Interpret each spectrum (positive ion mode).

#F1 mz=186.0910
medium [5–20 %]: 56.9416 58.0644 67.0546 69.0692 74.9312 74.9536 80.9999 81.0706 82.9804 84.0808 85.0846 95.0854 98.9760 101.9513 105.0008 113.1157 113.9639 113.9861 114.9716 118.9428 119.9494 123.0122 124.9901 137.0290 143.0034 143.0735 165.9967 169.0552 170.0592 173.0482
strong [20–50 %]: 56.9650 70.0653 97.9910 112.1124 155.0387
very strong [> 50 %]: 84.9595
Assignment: Best ion formula, uncertain: C12H12NO+. May be an in-source fragment. Some main peaks are unassigned, so the spectrum may be mixed. RT = 18.7 min

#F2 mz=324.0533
weak [≤ 5 %]: 144.0812 180.0465 191.0370 206.0817 287.1192 308.0575
medium [5–20 %]: 120.0449 [C7H6NO+] 128.0533 131.0688 146.0273 146.0602 [C9H8NO+] 172.0435 186.0921 188.0708 207.0039 207.9980 296.0594 [C16H11ClN3O+ (loss of CO)] 306.0437 [C17H9ClN3O+ (loss of H2O)]
strong [20–50 %]: 190.0329 206.0010 [C10H5ClNO2+] 307.0548
very strong [> 50 %]: 130.0654 [C9H8N+] 324.0540 [precursor]
Assignment: Likely formula C17H10ClN3O2 ([M+H]+, ion C17H11ClN3O2+). This scan alone may not settle the call. Estimated probability 0.73. RT = 18.9 min

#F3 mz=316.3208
weak [≤ 5 %]: 58.9605 70.0655 [C4H8N+] 71.0856 [C5H11+] 83.0857 [C6H11+] 85.1014 [C6H13+] 95.0846 99.9868 107.0504 107.0891 120.0433 179.0373 181.0763 182.0832 189.0499 190.0323 206.0288 207.0594 219.0933 225.1013 298.3123 307.0719
medium [5–20 %]: 88.0761 [C4H10NO+]
strong [20–50 %]: 106.0865 [C4H12NO2+]
very strong [> 50 %]: 316.3218 [precursor]
Assignment: Best ion formula, uncertain: C19H42NO2+. Estimated probability 0.85. RT = 18.9 min.
Ranked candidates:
Methyl stearate, CCCCCCCCCCCCCCCCCC(=O)OC as [M+NH4]+ (0.30)
FA 19:0, CCCCCCCCCCCCCCCCCCC(=O)O as [M+NH4]+ (0.19)
2-[2-hydroxyethyl(pentadecyl)amino]ethanol, CCCCCCCCCCCCCCCN(CCO)CCO as [M+H]+ (0.13)
other (0.38)

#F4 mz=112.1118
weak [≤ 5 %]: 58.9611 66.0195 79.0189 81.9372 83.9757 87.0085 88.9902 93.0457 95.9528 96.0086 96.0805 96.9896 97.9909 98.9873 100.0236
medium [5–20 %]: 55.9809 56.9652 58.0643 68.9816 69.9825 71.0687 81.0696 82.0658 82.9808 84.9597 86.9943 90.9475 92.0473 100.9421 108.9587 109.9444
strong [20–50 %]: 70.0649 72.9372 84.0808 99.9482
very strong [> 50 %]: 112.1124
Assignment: Likely formula C7H13N ([M+H]+, ion C7H14N+). RT = 19.2 min

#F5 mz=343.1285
weak [≤ 5 %]: 165.0745 190.0325 197.0710 [C12H9N2O+] 207.0305 247.0867 [C16H11N2O+ (loss of C2H8O4)]
medium [5–20 %]: 120.0443 [C7H6NO+] 147.0635 188.0165 325.0648
strong [20–50 %]: 164.0713 [C9H10NO2+] 206.0275 307.0539
very strong [> 50 %]: 146.0603 [C9H8NO+]
Assignment: Best ion formula, uncertain: C18H19N2O5+. Estimated probability 0.64. RT = 19.3 min.
Ranked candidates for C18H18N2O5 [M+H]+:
COC(=O)c1ccccc1NC(=O)C(C)Nc1ccccc1C(=O)O (in silico) (0.11)
other (0.89)

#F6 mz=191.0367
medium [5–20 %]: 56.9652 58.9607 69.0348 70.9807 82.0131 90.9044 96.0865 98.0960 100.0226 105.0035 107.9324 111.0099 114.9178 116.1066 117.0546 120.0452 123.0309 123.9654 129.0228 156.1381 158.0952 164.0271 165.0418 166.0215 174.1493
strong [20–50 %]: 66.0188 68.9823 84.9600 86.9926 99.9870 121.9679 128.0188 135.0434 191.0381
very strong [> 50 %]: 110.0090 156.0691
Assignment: The ion is C10H8ClN2+. This scan alone may not settle the call. Some main peaks are unassigned, so the spectrum may be mixed. RT = 19.6 min

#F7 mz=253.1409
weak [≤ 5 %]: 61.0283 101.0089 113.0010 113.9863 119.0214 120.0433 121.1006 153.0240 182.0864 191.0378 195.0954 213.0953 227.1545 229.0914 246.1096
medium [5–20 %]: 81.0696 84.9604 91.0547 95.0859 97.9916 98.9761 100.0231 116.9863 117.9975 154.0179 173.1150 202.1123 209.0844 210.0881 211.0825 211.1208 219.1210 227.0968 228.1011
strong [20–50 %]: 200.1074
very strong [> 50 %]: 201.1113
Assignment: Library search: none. No confident formula. By mass alone: 95.0859 C7H11+, 81.0696 C6H9+. RT = 20.3 min

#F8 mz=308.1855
medium [5–20 %]: 69.0700 [C5H9+] 121.0480 135.1173 [C10H15+] 138.0553 [C7H8NO2+]
very strong [> 50 %]: 120.0446 [C7H6NO+]
Assignment: Best ion formula, uncertain: C17H26NO4+. Estimated probability 0.65. RT = 20.6 min

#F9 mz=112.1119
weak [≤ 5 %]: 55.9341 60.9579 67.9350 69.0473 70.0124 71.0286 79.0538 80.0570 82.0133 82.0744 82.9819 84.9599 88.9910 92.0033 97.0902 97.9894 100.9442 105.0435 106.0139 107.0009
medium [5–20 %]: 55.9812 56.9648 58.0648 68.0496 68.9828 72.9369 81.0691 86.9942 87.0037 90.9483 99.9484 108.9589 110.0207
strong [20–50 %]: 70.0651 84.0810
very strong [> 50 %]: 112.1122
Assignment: Likely formula C7H13N ([M+H]+, ion C7H14N+). RT = 20.8 min

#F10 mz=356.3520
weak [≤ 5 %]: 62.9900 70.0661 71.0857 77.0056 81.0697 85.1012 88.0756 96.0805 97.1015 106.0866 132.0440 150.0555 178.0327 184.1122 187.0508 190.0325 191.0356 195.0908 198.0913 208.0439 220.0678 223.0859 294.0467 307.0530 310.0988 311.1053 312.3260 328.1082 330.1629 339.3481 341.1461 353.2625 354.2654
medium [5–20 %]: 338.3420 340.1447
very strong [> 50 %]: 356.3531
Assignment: The ion is C22H46NO2+. RT = 21.0 min

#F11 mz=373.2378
weak [≤ 5 %]: 98.0341 155.0683 [C6H12NaO3+] 207.0472
medium [5–20 %]: 206.0541
strong [20–50 %]: 204.0430 373.2391 [precursor]
very strong [> 50 %]: 205.0508
Assignment: Best ion formula, uncertain: C18H38NaO4S+. Estimated probability 0.68. RT = 21.6 min.
Ranked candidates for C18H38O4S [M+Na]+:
CCCCCCCCCCCCS(=O)CCOCCOCCO (in silico) (0.13)
other (0.87)

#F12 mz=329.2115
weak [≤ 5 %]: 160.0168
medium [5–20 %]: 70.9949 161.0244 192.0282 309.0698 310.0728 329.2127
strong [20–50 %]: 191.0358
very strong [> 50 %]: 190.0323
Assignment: The ion is C16H34NaO3S+. This scan alone may not settle the call. Some main peaks are unassigned, so the spectrum may be mixed. RT = 21.8 min

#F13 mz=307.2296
weak [≤ 5 %]: 57.0697 [C4H9+] 89.0598 289.2203 [C16H33O2S+ (loss of H2O)]
medium [5–20 %]: 62.9898 [CH3OS+] 69.0696 [C5H9+] 83.0857 [C6H11+] 85.1012 [C6H13+] 218.1662 235.1730 [C12H27O2S+ (loss of C4H8O)] 245.1941 [C14H29OS+ (loss of C2H6O2)] 263.2037 [C14H31O2S+ (loss of C2H4O)]
strong [20–50 %]: 71.0855 [C5H11+] 217.1627 [C12H25OS+ (loss of C4H10O2)]
very strong [> 50 %]: 77.0055 [C2H5OS+] 307.2308 [precursor]
Assignment: [M+H]+ of C16H34O3S; a weak lead is 2-(2-dodecylsulfinylethoxy)ethanol, CCCCCCCCCCCCS(=O)CCOCCO or something close to it. Estimated probability 0.52. RT = 21.9 min.
Ranked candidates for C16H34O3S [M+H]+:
2-(2-dodecylsulfinylethoxy)ethanol, CCCCCCCCCCCCS(=O)CCOCCO (0.46)
other (0.54)

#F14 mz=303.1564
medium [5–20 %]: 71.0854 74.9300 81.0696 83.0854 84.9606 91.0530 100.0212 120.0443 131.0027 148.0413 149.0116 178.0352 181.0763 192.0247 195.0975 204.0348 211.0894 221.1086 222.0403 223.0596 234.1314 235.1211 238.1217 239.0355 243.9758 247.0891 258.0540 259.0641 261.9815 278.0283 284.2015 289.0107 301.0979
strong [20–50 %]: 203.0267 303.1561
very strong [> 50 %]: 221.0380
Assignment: Best ion formula, uncertain: C16H24NaO4+. Some main peaks are unassigned, so the spectrum may be mixed. RT = 22.2 min

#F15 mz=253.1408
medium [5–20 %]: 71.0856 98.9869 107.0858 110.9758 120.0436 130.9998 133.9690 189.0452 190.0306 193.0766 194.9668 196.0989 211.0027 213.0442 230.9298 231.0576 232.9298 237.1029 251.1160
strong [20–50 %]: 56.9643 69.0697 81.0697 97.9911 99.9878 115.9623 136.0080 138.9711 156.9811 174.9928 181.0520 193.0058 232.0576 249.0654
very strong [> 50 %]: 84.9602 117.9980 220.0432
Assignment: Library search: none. No confident formula. By mass alone: 81.0697 C6H9+, 71.0856 C5H11+, 69.0697 C5H9+. RT = 23.0 min

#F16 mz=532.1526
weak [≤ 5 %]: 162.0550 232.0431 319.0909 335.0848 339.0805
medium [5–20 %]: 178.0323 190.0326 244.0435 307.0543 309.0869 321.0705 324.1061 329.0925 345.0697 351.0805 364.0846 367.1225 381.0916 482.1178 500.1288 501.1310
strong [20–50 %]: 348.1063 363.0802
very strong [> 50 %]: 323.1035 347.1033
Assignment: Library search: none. Formula candidates: C28H26N3O6S+ (score 0.15, explains 97%). Mass differences fit CH4O to 500.1288. RT = 23.2 min

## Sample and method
Organism or sample type: Pseudomonas protegens
Instrument: maXis
Preparation in this study: Cultures grown in DMBgly, KsB, MM9 or R4 media; extracts analysed by LC-MS/MS on a maXis qTOF.
Medium: DMBgly
Strain: Pf5
Data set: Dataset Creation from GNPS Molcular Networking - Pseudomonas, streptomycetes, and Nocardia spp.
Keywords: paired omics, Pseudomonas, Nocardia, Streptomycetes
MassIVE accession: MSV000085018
